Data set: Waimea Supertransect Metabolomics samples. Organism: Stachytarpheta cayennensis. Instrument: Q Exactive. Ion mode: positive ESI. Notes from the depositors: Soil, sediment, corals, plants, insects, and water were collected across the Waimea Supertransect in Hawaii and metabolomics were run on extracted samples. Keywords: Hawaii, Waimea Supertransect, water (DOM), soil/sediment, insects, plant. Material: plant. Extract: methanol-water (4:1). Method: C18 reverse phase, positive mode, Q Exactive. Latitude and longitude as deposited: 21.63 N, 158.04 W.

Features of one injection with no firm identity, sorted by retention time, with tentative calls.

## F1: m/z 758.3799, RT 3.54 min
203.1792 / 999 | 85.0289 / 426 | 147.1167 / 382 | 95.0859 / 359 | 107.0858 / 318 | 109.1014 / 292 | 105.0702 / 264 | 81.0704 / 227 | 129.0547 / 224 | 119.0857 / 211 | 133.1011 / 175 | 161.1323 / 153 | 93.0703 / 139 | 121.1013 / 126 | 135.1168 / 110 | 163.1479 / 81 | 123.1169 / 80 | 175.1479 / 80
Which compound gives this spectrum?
Tentative composition C33H60NO18+. This ion alone may not settle the call. Estimated probability 0.72.
Annotated peaks: 81.0704: C6H9+; 85.0289: C4H5O2+; 93.0703: C7H9+; 95.0859: C7H11+; 105.0702: C8H9+; 107.0858: C8H11+; 109.1014: C8H13+; 119.0857: C9H11+; 121.1013: C9H13+; 123.1169: C9H15+; 129.0547: C6H9O3+; 133.1011: C10H13+; 135.1168: C10H15+; 147.1167: C11H15+; 161.1323: C12H17+; 163.1479: C12H19+; 175.1479: C13H19+; 203.1792: C15H23+

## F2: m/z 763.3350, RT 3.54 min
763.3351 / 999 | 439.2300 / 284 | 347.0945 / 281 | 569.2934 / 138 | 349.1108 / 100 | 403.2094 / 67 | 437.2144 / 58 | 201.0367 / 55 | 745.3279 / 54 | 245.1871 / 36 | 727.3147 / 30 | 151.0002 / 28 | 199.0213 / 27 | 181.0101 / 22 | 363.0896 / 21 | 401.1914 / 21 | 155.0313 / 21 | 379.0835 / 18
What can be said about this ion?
C33H56NaO18+; most likely C33H56O18 as [M+Na]+. No structure assigned. Estimated probability 0.70.
Annotated peaks: 151.0002: C5H4NaO4+; 155.0313: C5H8NaO4+; 181.0101: C6H6NaO5+; 199.0213: C6H8NaO6+; 201.0367: C6H10NaO6+; 245.1871: C15H26NaO+; 347.0945: C12H20NaO10+; 349.1108: C12H22NaO10+; 363.0896: C12H20NaO11+; 401.1914: C30H25O+; 403.2094: C21H32NaO6+; 437.2144: C21H34NaO8+; 439.2300: C21H36NaO8+; 569.2934: C27H46NaO11+; 745.3279: C33H54NaO17+ (loss of H2O); 763.3351: C33H56NaO18+ (precursor)

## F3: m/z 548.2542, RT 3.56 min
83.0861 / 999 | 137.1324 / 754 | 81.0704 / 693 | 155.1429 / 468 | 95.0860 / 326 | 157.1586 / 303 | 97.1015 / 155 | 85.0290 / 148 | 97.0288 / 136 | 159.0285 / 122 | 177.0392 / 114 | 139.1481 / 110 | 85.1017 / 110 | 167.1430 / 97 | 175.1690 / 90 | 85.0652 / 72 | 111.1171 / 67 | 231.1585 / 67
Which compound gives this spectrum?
Tentative composition C21H42NO15+. This ion alone may not settle the call. Estimated probability 0.53.
Annotated peaks: 81.0704: C6H9+; 83.0861: C6H11+; 85.0290: C4H5O2+; 85.0652: C5H9O+; 85.1017: C6H13+; 95.0860: C7H11+; 97.0288: C5H5O2+; 97.1015: C7H13+; 111.1171: C8H15+; 137.1324: C10H17+; 139.1481: C10H19+; 155.1429: C10H19O+; 157.1586: C10H21O+; 159.0285: C6H7O5+; 167.1430: C11H19O+; 175.1690: C10H23O2+; 177.0392: C6H9O6+; 231.1585: C12H23O4+
